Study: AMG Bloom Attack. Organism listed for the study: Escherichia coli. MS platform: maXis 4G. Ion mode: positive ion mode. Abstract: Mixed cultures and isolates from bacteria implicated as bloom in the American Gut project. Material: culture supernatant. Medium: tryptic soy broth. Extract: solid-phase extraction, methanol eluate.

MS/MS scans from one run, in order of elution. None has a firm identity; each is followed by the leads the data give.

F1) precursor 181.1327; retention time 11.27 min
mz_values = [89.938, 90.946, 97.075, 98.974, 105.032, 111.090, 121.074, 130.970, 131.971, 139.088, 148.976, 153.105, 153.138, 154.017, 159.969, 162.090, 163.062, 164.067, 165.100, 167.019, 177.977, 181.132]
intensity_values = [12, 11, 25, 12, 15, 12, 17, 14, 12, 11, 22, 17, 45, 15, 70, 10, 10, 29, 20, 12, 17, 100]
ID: Tentative composition C10H17N2O+. This scan alone may not settle the call. Some main peaks are unassigned, so the spectrum may be mixed.

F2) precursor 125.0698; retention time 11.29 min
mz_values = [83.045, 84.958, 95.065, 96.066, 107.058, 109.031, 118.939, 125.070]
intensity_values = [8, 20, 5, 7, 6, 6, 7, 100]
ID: Tentative composition C6H9N2O+. This scan alone may not settle the call.

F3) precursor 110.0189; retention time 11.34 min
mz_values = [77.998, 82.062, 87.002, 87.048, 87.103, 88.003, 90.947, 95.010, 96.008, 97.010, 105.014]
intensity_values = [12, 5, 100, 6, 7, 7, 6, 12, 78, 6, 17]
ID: Likely magnesium adduct ion: MgC2H7O2Na+.

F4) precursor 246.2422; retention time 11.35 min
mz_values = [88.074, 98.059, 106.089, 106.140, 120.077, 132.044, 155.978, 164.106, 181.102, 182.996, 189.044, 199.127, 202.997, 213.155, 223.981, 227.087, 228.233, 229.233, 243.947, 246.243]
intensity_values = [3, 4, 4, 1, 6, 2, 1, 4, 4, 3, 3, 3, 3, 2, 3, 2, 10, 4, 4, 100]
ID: Tentative composition C14H32NO2+.

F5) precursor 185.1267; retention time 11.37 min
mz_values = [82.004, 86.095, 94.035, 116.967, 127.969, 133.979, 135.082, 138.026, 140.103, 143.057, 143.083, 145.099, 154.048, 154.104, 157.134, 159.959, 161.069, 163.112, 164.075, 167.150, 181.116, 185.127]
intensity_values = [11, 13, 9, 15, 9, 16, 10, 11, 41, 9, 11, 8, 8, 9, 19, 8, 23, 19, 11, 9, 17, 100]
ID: Tentative composition C9H17N2O2+. This scan alone may not settle the call.

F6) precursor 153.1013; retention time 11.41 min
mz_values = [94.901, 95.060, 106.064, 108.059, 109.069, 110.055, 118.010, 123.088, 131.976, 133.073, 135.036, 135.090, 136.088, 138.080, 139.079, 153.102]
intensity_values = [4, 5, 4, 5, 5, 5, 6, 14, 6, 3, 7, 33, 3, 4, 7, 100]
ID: Tentative composition C8H13N2O+.

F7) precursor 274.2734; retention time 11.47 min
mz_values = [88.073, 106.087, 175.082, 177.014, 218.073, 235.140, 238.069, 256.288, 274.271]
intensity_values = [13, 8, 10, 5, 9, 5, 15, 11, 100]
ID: Tentative composition C16H36NO2+.

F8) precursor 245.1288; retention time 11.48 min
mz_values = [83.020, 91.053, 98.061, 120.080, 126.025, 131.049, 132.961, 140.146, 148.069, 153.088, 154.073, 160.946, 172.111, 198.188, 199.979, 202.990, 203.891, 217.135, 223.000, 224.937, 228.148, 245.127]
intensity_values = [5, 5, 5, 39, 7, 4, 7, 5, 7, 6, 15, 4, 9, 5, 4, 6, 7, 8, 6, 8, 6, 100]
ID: C14H17N2O2+; most likely C14H16N2O2 as [M+H]+. No structure assigned.
Annotated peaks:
  245.127 precursor
  172.111 C12H14N+ (C2H3NO2 lost)
  153.088 C9H13O2+ (C5H4N2 lost)
  131.049 C9H7O+
  120.080 C8H10N+
  98.061 C5H8NO+
  91.053 C7H7+
Possible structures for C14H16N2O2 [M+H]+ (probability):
  cyclo(L-Phe-D-Pro), O=C1NC(Cc2ccccc2)C(=O)N2CCCC12: 34%
  other: 66%

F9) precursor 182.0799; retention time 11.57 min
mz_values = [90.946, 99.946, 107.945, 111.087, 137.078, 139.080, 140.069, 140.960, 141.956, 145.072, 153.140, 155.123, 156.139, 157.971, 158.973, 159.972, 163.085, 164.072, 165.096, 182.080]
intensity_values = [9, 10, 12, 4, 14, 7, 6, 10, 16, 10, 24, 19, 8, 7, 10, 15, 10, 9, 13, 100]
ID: Tentative composition C9H12NO3+. This scan alone may not settle the call.

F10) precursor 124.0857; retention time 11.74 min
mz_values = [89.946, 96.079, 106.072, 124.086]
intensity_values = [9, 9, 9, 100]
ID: The ion is C6H10N3+. This scan alone may not settle the call.

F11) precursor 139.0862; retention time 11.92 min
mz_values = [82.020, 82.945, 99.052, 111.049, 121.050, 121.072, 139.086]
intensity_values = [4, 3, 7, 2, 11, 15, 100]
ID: The ion is C7H11N2O+. This scan alone may not settle the call.

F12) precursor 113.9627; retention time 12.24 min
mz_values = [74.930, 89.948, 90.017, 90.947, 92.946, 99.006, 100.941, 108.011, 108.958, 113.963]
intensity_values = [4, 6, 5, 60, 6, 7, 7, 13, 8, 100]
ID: Likely inorganic or metal-containing ion.

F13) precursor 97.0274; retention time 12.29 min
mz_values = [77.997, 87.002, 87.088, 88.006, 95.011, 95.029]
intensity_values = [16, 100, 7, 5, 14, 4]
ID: Tentative composition C5H5O2+. Some main peaks are unassigned, so the spectrum may be mixed.

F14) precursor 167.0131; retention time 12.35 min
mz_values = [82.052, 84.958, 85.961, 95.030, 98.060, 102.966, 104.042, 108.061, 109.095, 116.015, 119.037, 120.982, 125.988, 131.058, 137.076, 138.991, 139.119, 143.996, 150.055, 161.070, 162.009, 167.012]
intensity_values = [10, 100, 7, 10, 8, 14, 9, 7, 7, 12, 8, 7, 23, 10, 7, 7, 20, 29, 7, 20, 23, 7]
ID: Likely inorganic or metal-containing ion. This scan alone may not settle the call.

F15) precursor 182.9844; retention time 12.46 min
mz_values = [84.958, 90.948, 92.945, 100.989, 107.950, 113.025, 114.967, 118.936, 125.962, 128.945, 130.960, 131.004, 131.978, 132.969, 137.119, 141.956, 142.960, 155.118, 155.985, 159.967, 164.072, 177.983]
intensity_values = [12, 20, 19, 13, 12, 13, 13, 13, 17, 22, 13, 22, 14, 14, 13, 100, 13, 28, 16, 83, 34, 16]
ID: Likely inorganic or metal-containing ion. This scan alone may not settle the call.
